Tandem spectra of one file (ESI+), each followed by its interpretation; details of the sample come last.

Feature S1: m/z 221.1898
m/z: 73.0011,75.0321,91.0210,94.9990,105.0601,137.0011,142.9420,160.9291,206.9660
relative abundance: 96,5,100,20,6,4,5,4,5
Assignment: Likely siloxane background ion. This scan alone may not settle the call. (p = 0.93). RT = 3.2 min

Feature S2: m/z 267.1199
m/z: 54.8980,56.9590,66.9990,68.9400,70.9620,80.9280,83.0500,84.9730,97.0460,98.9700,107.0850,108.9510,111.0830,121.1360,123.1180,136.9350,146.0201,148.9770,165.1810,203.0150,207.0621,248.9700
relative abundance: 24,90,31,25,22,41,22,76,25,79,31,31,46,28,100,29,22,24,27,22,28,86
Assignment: Tentative composition C12H20NaO5+. This ion alone may not settle the call. Some main peaks are unassigned, so the spectrum may be mixed. RT = 3.2 min

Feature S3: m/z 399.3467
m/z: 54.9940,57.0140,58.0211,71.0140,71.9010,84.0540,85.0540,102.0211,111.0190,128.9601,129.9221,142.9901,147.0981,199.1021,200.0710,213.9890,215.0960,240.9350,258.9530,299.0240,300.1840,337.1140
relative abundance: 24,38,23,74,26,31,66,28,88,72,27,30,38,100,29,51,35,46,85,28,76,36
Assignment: Tentative composition C24H47O4+. This scan alone may not settle the call. Some main peaks are unassigned, so the spectrum may be mixed. RT = 3.2 min

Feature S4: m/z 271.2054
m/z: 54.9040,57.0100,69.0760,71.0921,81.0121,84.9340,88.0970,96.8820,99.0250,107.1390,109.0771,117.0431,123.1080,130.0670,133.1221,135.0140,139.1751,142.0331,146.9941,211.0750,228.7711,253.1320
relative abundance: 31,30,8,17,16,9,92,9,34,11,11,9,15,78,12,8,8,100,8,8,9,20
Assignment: No confident match or formula. RT = 3.2 min

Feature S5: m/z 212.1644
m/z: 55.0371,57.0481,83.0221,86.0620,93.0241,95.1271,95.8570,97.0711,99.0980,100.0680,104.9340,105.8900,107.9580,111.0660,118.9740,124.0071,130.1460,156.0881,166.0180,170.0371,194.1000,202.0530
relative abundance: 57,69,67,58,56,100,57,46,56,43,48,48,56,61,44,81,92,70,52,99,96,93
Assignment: Tentative composition C12H22NO2+. RT = 3.2 min

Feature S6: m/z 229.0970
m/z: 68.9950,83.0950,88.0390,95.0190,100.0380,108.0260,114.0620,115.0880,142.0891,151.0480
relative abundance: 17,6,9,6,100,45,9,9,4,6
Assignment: Likely formula C13H12N2O2 ([M+H]+, ion C13H13N2O2+). This scan alone may not settle the call. (p = 0.72). RT = 3.2 min.
Peaks: 88.0390: C3H6NO2+ | 100.0380: C4H6NO2+

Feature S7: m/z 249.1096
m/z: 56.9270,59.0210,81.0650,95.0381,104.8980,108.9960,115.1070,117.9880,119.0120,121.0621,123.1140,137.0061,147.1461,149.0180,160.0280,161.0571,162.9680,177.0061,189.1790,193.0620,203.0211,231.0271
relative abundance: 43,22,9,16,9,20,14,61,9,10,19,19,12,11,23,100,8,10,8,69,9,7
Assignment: Tentative composition C12H18NaO4+. RT = 3.2 min

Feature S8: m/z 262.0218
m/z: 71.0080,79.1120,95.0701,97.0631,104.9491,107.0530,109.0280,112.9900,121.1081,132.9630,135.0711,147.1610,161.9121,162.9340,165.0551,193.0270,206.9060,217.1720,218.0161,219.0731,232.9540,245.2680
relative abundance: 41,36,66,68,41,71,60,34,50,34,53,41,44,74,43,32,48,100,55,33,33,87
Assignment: Not annotated. RT = 3.2 min

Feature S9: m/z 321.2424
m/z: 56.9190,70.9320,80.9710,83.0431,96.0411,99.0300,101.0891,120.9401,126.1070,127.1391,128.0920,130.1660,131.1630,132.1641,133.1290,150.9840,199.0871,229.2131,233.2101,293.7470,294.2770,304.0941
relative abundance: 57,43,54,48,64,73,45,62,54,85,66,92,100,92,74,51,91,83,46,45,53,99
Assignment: Tentative composition C20H33O3+. Some main peaks are unassigned, so the spectrum may be mixed. RT = 3.2 min

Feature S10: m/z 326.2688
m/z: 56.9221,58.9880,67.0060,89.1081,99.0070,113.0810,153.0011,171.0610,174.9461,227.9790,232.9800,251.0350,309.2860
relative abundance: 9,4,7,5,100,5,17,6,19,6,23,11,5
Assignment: Tentative composition C19H36NO3+. (p = 0.80). RT = 3.2 min.
Peaks: 99.0070: C4H3O3+

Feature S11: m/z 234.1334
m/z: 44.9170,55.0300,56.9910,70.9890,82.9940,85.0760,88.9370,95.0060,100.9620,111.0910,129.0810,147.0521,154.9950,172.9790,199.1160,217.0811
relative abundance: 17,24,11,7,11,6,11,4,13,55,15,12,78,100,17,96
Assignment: Tentative composition C10H20NO5+. This scan alone may not settle the call. Some main peaks are unassigned, so the spectrum may be mixed. RT = 3.2 min

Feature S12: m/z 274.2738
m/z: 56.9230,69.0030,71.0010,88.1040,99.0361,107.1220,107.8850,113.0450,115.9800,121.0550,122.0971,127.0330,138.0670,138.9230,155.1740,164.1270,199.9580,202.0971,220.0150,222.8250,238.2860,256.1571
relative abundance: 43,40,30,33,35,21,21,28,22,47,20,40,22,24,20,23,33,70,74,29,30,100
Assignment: Tentative composition C16H36NO2+. RT = 3.2 min

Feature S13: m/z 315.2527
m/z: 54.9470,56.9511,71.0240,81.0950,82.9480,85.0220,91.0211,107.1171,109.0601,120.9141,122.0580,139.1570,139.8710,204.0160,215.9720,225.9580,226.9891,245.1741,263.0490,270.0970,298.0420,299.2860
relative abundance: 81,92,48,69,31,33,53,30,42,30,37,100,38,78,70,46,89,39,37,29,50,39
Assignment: Tentative composition C18H35O4+. This scan alone may not settle the call. Some main peaks are unassigned, so the spectrum may be mixed. RT = 3.2 min

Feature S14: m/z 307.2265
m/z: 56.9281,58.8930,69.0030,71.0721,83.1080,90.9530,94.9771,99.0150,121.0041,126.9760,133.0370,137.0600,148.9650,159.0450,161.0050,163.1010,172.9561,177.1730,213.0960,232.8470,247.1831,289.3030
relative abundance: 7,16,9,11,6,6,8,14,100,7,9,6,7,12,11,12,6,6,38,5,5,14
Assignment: Tentative composition C19H31O3+. This scan alone may not settle the call. Some main peaks are unassigned, so the spectrum may be mixed. RT = 3.2 min

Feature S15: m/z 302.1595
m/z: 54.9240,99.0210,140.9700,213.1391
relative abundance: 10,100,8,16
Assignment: Composition C14H24NO6+; not identified further. This scan alone may not settle the call. Some main peaks are unassigned, so the spectrum may be mixed. RT = 3.2 min

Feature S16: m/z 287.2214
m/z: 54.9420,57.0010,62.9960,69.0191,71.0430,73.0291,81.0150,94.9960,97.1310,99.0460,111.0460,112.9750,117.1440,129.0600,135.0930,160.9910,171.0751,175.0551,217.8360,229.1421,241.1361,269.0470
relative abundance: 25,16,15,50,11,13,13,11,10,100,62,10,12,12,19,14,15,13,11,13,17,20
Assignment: Tentative composition C16H31O4+. Some main peaks are unassigned, so the spectrum may be mixed. RT = 3.2 min

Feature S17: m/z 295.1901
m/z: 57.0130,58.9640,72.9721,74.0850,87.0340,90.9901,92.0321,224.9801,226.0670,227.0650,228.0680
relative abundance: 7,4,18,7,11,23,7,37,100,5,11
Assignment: Likely siloxane background ion. This scan alone may not settle the call. (p = 0.93). RT = 3.2 min

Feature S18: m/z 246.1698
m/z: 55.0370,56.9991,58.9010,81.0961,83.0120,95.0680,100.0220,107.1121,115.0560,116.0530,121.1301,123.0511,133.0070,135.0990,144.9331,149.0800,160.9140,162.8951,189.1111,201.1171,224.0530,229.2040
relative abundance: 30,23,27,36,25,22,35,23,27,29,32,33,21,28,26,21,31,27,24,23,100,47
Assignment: Tentative composition C12H24NO4+. This scan alone may not settle the call. Some main peaks are unassigned, so the spectrum may be mixed. RT = 3.2 min

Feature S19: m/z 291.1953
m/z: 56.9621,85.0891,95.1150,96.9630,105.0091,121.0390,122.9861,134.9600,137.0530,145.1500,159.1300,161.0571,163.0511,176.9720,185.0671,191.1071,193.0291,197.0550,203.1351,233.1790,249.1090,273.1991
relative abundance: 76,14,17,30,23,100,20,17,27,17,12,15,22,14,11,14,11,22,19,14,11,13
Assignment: Tentative composition C18H27O3+. This scan alone may not settle the call. Some main peaks are unassigned, so the spectrum may be mixed. RT = 3.2 min

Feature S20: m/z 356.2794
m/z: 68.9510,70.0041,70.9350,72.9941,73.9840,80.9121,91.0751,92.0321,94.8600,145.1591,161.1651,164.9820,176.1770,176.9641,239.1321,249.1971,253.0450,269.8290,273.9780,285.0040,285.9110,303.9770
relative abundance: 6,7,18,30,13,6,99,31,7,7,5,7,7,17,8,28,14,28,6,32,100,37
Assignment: Tentative composition C20H38NO4+. Some main peaks are unassigned, so the spectrum may be mixed. RT = 3.2 min

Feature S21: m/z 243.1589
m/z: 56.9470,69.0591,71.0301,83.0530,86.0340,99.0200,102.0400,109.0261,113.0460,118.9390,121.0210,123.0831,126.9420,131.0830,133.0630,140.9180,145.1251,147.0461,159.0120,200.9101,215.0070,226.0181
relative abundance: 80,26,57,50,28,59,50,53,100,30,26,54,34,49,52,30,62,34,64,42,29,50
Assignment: No confident match or formula. RT = 3.2 min

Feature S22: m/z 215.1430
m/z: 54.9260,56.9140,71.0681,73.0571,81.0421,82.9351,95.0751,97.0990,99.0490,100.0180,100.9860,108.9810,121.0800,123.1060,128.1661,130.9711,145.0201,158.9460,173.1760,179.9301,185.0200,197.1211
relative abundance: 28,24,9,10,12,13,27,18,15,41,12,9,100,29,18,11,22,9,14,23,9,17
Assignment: Unassigned. RT = 3.2 min

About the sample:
Organism or sample type: Homo sapiens
Acquired on: Orbitrap Eclipse
Material: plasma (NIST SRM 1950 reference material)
Method: MS/MS in quadrupole linear ion trap
Study: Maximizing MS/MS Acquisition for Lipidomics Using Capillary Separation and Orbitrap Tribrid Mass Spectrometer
Tags: lipidomics, nanoLC, tribrid instrument
MassIVE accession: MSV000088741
